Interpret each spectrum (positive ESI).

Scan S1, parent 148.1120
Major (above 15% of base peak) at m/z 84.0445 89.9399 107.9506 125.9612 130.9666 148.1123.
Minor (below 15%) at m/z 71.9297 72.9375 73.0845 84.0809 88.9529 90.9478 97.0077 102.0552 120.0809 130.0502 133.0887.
Tentative composition C10H14N+. Possibly formed in the source. Some main peaks are unassigned, so the spectrum may be mixed. Retention 0.7 min.

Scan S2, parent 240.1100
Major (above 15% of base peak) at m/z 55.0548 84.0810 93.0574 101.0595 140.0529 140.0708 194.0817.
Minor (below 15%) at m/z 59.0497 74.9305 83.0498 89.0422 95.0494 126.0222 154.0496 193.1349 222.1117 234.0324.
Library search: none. No formula scored well. Fragments with one fitting formula: 95.0494 C6H7O+, 84.0810 C5H10N+, 83.0498 C5H7O+, 59.0497 C3H7O+, 55.0548 C4H7+. Possible markers: 84.0810 (lysine or pipecolate immonium). Retention 0.7 min.

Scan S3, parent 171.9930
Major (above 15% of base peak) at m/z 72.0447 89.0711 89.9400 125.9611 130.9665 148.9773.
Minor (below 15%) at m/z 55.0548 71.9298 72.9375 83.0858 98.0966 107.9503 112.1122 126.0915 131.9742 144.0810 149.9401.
Reads as inorganic or metal-containing ion. Confidence 0.80. Retention 0.7 min.

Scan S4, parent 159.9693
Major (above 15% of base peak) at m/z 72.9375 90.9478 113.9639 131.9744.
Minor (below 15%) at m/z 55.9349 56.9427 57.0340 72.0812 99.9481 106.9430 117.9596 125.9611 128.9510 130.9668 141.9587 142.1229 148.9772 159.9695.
Reads as inorganic or metal-containing ion. Confidence 0.80. Retention 0.7 min.

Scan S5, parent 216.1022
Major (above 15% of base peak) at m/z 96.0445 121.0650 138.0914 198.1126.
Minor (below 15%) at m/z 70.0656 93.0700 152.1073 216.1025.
Tentative composition C13H14NO2+. Confidence 0.88. Retention 0.7 min.
Peak assignments: 216.1025 C13H14NO2+ (precursor); 121.0650 C8H9O+ loss of C5H5NO; 96.0445 C5H6NO+; 93.0700 C7H9+; 70.0656 C4H8N+

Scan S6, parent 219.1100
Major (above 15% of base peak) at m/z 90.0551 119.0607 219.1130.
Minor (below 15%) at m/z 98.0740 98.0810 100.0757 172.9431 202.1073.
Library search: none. No formula scored well. Fragments with one fitting formula: 100.0757 C5H10NO+, 90.0551 C3H8NO2+. Retention 0.7 min.

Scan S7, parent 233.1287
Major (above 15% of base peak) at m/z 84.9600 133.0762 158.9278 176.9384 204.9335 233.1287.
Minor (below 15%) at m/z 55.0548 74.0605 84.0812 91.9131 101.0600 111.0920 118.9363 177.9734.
Tentative composition C13H17N2O2+. This scan alone may not settle the call. Retention 0.7 min.

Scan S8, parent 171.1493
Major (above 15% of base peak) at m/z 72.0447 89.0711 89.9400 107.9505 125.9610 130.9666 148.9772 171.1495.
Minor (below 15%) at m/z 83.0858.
Tentative composition C9H19N2O+. Some main peaks are unassigned, so the spectrum may be mixed. Retention 0.8 min.

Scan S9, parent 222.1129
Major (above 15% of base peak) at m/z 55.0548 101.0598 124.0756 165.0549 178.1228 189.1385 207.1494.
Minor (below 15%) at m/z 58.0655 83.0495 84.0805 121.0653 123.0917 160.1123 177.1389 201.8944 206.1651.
Ion formula C12H16NO3+; adduct and structure open. This scan alone may not settle the call. Some main peaks are unassigned, so the spectrum may be mixed. Retention 0.8 min.

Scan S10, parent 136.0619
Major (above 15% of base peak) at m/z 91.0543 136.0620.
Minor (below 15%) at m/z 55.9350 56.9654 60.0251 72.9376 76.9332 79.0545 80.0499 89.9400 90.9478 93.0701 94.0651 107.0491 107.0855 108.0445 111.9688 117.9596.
Reads as inorganic or metal-containing ion. This scan alone may not settle the call. Confidence 0.78. Retention 0.8 min.

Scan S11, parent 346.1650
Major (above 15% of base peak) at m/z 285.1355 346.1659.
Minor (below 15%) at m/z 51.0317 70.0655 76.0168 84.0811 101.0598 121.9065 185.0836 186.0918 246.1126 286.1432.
Tentative composition C19H24NO5+. This scan alone may not settle the call. Confidence 0.87. Retention 0.8 min.
Peak assignments: 346.1659 C19H24NO5+ (precursor); 286.1432 C17H20NO3+ loss of C2H4O2; 285.1355 C17H19NO3+•; 246.1126 C14H16NO3+; 186.0918 C12H12NO+; 185.0836 C12H11NO+•; 101.0598 C5H9O2+; 84.0811 C5H10N+; 70.0655 C4H8N+

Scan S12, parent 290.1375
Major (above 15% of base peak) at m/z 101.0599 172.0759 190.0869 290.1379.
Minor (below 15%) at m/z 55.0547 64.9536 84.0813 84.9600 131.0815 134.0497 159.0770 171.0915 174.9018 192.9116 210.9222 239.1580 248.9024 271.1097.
Tentative composition C16H20NO4+. Retention 0.8 min.

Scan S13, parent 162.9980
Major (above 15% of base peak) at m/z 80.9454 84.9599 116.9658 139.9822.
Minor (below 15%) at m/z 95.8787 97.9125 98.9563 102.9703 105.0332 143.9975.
Reads as inorganic or metal-containing ion. This scan alone may not settle the call. Confidence 0.78. Retention 0.8 min.

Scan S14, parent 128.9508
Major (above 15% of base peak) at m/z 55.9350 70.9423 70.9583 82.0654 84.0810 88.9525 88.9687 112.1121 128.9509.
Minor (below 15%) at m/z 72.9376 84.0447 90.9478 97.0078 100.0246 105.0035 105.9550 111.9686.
Reads as inorganic or metal-containing ion. Confidence 0.80. Retention 0.8 min.

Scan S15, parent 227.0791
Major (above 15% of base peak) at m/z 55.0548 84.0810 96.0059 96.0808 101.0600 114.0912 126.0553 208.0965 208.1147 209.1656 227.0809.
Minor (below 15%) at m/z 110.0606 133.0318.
Likely formula C11H12N2O2 ([M+Na]+, ion C11H12N2NaO2+). This scan alone may not settle the call. Confidence 0.75. Retention 0.9 min.
Peak assignments: 227.0809 C11H12N2NaO2+ (precursor); 126.0553 C6H8NO2+; 110.0606 C6H8NO+; 101.0600 C5H9O2+; 96.0808 C6H10N+; 96.0059 C2H3NNaO2+; 84.0810 C5H10N+; 55.0548 C4H7+
Structure candidates for C11H12N2O2 [M+Na]+, most likely first: Tryptophan, NC(Cc1c[nH]c2ccccc12)C(=O)O 18%; Isotryptophan, NC(Cc1cc2ccccc2[nH]1)C(=O)O 3%; other 79%

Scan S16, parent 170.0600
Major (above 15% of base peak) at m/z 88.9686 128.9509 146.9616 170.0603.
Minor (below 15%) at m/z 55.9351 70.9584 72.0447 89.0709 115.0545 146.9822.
Ion formula C11H8NO+; adduct and structure open. Some main peaks are unassigned, so the spectrum may be mixed. Retention 0.9 min.

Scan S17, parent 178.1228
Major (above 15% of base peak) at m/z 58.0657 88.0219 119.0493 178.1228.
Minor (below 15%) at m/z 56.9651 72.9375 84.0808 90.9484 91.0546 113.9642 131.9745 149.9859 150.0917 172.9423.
Ion formula C11H16NO+; adduct and structure open. This scan alone may not settle the call. Confidence 0.98. Retention 0.9 min.
Peak assignments: 178.1228 C11H16NO+ (precursor); 150.0917 C9H12NO+ loss of C2H4; 119.0493 C8H7O+ loss of C3H9N; 91.0546 C7H7+ loss of C4H9NO; 84.0808 C5H10N+ loss of C6H6O; 58.0657 C3H8N+
Structure candidates for C11H16NO [M]+, most likely first: (2-formylphenyl)methyl-trimethylazanium, C[N+](C)(C)Cc1ccccc1C=O 30%; (3-formylphenyl)methyl-trimethylazanium, C[N+](C)(C)Cc1cccc(C=O)c1 25%; trimethyl(phenacyl)azanium, C[N+](C)(C)CC(=O)c1ccccc1 9%; (4-formylphenyl)methyl-trimethylazanium, C[N+](C)(C)Cc1ccc(C=O)cc1 7%; other 29%

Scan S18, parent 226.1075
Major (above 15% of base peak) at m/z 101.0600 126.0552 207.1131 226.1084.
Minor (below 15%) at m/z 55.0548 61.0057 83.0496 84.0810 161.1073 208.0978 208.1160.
Likely formula C11H15NO4 ([M+H]+, ion C11H16NO4+). Confidence 0.78. Retention 0.9 min.
Peak assignments: 226.1084 C11H16NO4+ (precursor); 208.0978 C11H14NO3+ loss of H2O; 126.0552 C6H8NO2+; 101.0600 C5H9O2+; 84.0810 C5H10N+; 83.0496 C5H7O+; 55.0548 C4H7+
Structure candidates for C11H15NO4 [M+H]+, most likely first: 5-(3-hydroxy-2-methyl-4-oxo-1-pyridinyl)pentanoic acid, Cc1c(O)c(=O)ccn1CCCCC(=O)O 17%; other 83%

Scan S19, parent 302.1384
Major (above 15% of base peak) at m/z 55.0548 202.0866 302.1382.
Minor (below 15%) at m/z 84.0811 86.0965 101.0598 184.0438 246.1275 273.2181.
Tentative composition C17H20NO4+. This scan alone may not settle the call. Confidence 0.72. Retention 0.9 min.
Peak assignments: 302.1382 C17H20NO4+ (precursor); 202.0866 C12H12NO2+; 101.0598 C5H9O2+; 86.0965 C5H12N+; 84.0811 C5H10N+; 55.0548 C4H7+

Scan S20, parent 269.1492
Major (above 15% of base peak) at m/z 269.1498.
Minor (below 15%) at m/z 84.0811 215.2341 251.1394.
Tentative composition C13H21N2O4+. Confidence 0.68. Retention 1.0 min.
Peak assignments: 269.1498 C13H21N2O4+ (precursor); 251.1394 C13H19N2O3+ loss of H2O; 84.0811 C5H10N+

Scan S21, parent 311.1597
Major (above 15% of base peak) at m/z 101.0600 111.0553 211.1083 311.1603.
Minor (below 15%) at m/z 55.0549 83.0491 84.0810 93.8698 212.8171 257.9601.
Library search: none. Candidate ion formulas, none certain: C15H23N2O5+ 0.84. The first would be C15H22N2O5 as [M+H]+. Assuming C15H23N2O5+: fragment formulas: 211.1083 C10H15N2O3+, 111.0553 C5H7N2O+, 101.0600 C5H9O2+, 84.0810 C5H10N+, 83.0491 C5H7O+, 55.0549 C4H7+. Retention 1.0 min.

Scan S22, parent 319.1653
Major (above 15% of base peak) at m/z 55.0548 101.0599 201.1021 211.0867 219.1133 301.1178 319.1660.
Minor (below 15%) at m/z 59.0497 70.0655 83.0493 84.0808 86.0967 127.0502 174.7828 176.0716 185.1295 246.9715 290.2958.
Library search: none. Candidate ion formulas, none certain: C17H23N2O4+ 0.38. Fragments with one fitting formula: 127.0502 C5H7N2O2+, 101.0599 C5H9O2+, 86.0967 C5H12N+, 84.0808 C5H10N+, 83.0493 C5H7O+, 70.0655 C4H8N+, 59.0497 C3H7O+, 55.0548 C4H7+. Retention 1.0 min.

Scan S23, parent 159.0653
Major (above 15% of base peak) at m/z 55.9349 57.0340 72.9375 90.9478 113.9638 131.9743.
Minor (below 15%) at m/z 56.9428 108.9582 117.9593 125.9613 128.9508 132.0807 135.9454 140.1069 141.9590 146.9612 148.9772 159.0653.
Tentative composition C7H11O4+. The call may need more than this one scan. Some main peaks are unassigned, so the spectrum may be mixed. Retention 1.0 min.

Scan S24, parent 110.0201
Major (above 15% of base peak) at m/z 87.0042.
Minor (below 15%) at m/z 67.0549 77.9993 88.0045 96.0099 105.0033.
Reads as magnesium adduct ion (MgC2H4N3O+). This scan alone may not settle the call. Confidence 0.90. Retention 1.0 min.

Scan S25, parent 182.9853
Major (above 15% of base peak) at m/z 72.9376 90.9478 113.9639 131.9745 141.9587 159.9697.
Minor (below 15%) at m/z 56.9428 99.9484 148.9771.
Reads as inorganic or metal-containing ion. Confidence 0.80. Retention 1.1 min.

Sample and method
Organism: Rattus norvegicus
MS platform: Q Exactive
Study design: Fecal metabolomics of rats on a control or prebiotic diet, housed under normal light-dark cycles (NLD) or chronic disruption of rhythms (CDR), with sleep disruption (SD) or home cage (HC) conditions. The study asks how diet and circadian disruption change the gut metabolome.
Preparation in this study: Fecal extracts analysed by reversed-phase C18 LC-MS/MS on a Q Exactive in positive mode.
Material: feces
Treatment: control diet
Data set: ONR Primary - Rat - fecal
MassIVE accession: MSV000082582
